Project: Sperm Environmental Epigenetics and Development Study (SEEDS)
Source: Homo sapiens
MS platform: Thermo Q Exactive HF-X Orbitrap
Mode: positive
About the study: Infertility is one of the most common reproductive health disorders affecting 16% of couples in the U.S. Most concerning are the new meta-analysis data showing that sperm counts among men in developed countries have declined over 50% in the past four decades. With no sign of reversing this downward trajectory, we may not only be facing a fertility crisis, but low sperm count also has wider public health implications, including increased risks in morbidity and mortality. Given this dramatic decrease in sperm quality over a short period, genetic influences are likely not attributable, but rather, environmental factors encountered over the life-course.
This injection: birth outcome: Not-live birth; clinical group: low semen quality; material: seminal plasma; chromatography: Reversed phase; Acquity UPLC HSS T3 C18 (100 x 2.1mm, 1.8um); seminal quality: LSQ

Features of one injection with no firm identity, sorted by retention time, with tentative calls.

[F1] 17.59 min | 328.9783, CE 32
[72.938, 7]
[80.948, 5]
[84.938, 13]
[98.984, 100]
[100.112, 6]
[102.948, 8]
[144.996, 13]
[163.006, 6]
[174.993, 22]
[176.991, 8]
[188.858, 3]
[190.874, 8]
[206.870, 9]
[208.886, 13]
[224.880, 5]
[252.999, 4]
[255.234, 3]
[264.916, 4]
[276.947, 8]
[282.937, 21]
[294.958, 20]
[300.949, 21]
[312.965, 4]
Likely inorganic or metal-containing ion.

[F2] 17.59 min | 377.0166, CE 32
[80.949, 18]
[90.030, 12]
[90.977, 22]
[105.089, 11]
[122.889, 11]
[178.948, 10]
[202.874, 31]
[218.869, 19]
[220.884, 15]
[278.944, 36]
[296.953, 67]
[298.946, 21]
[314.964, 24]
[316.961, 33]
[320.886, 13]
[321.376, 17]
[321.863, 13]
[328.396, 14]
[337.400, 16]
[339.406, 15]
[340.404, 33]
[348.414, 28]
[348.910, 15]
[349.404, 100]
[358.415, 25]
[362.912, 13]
Likely inorganic or metal-containing ion. This scan alone may not settle the call.

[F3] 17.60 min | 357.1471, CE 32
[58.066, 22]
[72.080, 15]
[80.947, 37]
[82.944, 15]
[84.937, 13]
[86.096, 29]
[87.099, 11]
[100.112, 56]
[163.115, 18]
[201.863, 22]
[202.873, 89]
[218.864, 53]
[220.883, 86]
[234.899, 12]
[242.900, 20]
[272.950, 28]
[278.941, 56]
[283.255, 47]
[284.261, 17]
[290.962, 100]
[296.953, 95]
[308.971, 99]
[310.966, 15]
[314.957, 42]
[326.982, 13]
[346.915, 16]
By mass alone: 100.112 C6H14N+, 72.080 C4H10N+, 58.066 C3H8N+. The spectrum may be mixed.

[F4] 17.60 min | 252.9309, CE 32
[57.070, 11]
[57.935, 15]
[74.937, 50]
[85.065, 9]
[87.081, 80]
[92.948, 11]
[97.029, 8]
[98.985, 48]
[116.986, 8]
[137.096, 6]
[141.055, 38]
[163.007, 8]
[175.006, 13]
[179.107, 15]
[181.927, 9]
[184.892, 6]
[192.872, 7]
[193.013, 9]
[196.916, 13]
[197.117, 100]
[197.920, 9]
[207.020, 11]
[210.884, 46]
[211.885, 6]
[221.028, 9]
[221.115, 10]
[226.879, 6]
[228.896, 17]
Mass differences fit C3H6 to 210.884. The spectrum may be mixed.

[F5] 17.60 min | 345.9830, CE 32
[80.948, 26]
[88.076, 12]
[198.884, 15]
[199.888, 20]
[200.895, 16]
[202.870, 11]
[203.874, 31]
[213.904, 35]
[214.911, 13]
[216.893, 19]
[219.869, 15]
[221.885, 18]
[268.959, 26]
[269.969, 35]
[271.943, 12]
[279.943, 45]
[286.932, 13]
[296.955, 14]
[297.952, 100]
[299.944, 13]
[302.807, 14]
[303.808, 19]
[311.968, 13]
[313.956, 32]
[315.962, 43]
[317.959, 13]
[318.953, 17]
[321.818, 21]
Likely inorganic or metal-containing ion.

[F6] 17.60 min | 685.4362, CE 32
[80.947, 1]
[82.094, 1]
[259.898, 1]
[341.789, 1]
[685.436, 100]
Ion formula C42H63NaO4P+; adduct and structure open. This ion alone may not settle the call.

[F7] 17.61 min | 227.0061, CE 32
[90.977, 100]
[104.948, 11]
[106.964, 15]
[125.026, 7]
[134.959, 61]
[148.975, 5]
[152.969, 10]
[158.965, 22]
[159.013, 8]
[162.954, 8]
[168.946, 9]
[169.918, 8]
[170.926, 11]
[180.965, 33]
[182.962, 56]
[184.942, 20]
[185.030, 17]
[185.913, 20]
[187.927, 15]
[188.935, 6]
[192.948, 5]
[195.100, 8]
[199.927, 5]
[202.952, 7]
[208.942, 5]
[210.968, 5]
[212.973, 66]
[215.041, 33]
Likely inorganic or metal-containing ion. The spectrum may be mixed.

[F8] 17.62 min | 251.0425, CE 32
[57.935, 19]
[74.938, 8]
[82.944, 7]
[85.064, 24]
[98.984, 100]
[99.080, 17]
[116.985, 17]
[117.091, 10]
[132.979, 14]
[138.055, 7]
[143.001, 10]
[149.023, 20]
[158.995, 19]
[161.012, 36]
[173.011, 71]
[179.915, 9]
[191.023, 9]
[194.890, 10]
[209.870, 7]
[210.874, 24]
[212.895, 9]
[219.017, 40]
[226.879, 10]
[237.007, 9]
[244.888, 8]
Mass differences fit CH4O to 219.017. By mass alone: 138.055 C7H8NO2+, 99.080 C6H11O+. The spectrum may be mixed.

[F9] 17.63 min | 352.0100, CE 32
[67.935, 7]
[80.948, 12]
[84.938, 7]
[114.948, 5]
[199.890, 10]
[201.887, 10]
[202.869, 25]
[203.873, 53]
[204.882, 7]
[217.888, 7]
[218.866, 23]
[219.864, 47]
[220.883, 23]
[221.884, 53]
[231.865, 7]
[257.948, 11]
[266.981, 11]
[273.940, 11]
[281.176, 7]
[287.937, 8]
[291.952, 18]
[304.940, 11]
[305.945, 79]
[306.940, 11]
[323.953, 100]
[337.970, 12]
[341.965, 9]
Likely inorganic or metal-containing ion. The spectrum may be mixed.

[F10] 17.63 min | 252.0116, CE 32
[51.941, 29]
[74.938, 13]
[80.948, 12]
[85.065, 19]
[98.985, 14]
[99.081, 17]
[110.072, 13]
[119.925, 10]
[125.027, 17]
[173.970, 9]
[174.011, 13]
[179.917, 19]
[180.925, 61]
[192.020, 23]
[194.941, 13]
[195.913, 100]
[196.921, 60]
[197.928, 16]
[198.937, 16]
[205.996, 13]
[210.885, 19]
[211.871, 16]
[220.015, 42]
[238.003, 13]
Likely inorganic or metal-containing ion.

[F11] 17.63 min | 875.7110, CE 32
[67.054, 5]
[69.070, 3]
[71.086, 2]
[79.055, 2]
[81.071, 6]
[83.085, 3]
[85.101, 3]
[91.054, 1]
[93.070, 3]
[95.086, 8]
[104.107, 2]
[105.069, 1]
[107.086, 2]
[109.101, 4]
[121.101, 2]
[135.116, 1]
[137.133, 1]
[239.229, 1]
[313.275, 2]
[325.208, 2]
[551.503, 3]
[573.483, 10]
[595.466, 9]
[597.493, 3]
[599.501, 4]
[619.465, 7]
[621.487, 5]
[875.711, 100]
Ion formula C55H96NaO6+; adduct and structure open.
Peak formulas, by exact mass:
67.054 = C5H7+
69.070 = C5H9+
71.086 = C5H11+
79.055 = C6H7+
81.071 = C6H9+
83.085 = C6H11+
85.101 = C6H13+
91.054 = C7H7+
93.070 = C7H9+
95.086 = C7H11+
105.069 = C8H9+
107.086 = C8H11+
109.101 = C8H13+
121.101 = C9H13+
135.116 = C10H15+
137.133 = C10H17+
313.275 = C19H37O3+
599.501 = C37H68NaO4+
875.711 = C55H96NaO6+ precursor

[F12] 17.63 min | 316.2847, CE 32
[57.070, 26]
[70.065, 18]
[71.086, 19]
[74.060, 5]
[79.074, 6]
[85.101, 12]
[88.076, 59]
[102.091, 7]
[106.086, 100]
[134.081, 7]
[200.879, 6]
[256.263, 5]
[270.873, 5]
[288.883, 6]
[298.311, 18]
C18H38NO3+; most likely C18H37NO3 as [M+H]+. No structure assigned. The spectrum may be mixed.
Peak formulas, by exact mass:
57.070 = C4H9+
70.065 = C4H8N+
71.086 = C5H11+
74.060 = C3H8NO+
85.101 = C6H13+
88.076 = C4H10NO+
102.091 = C5H12NO+
106.086 = C4H12NO2+
134.081 = C5H12NO3+
256.263 = C16H34NO+
Ranked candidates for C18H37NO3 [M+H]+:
0.25 N,N-bis(2-hydroxyethyl)tetradecanamide, CCCCCCCCCCCCCC(=O)N(CCO)CCO
0.75 something else

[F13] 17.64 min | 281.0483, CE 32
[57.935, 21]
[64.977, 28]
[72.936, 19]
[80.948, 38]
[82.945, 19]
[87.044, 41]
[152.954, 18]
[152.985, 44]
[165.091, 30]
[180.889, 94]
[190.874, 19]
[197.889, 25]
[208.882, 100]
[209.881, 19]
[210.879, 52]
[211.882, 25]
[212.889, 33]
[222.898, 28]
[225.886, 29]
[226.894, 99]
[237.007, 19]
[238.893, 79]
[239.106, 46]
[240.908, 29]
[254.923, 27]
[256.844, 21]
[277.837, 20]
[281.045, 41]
Likely inorganic or metal-containing ion.

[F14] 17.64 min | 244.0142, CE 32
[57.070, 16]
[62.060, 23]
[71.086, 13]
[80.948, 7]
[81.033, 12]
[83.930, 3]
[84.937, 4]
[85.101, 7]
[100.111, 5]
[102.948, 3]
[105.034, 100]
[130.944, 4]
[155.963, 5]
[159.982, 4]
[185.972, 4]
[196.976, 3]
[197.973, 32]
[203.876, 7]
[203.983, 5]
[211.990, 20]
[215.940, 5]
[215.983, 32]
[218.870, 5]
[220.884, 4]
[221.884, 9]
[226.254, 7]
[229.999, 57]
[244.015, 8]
Mass differences fit C2H4 to 215.983, C2H6O to 197.973. By mass alone: 62.060 C2H8NO+. The spectrum may be mixed.

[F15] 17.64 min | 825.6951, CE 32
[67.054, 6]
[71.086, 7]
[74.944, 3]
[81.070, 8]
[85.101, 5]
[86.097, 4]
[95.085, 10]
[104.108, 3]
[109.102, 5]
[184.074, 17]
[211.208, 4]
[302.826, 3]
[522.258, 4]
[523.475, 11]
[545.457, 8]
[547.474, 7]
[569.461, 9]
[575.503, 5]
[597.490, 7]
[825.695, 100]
By mass alone: 109.102 C8H13+, 104.108 C5H14NO+, 95.085 C7H11+, 86.097 C5H12N+, 85.101 C6H13+, 81.070 C6H9+, 71.086 C5H11+, 67.054 C5H7+. Often a marker: 104.108 (choline); isomers are possible.

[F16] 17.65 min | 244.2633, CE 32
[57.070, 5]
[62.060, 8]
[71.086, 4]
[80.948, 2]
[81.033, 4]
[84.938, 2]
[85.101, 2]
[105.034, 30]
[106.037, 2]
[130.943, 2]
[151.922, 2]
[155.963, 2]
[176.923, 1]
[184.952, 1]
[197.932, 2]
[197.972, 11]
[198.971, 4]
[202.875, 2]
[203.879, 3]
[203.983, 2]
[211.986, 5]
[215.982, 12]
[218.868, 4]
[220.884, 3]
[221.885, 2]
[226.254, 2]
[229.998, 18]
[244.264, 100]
C15H34NO+; most likely C15H33NO as [M+H]+. No structure assigned. The spectrum may be mixed.

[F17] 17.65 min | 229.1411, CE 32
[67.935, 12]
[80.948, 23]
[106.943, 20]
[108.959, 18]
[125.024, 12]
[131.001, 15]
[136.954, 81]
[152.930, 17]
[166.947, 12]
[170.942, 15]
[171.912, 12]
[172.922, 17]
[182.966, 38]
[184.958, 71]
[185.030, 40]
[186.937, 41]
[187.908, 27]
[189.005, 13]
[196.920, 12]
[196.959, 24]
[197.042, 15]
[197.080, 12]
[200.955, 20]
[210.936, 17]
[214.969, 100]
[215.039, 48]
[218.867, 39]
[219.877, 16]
Likely inorganic or metal-containing ion. The spectrum may be mixed.

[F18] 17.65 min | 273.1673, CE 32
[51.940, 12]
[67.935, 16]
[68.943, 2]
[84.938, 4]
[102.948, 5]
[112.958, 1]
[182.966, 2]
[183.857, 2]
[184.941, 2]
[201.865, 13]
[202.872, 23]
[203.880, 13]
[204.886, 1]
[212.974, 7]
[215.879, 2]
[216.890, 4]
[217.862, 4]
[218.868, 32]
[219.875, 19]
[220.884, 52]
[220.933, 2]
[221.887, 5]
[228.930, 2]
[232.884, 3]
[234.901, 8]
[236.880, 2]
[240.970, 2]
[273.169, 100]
Likely inorganic or metal-containing ion.

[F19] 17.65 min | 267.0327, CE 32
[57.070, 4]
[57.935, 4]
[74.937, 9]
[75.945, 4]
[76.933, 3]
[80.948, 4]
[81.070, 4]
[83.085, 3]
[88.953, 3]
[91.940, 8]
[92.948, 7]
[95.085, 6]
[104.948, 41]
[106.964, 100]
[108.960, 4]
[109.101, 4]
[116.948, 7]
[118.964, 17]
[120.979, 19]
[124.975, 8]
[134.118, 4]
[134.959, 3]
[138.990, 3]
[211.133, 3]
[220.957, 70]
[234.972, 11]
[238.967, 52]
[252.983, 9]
Likely inorganic or metal-containing ion. The spectrum may be mixed.
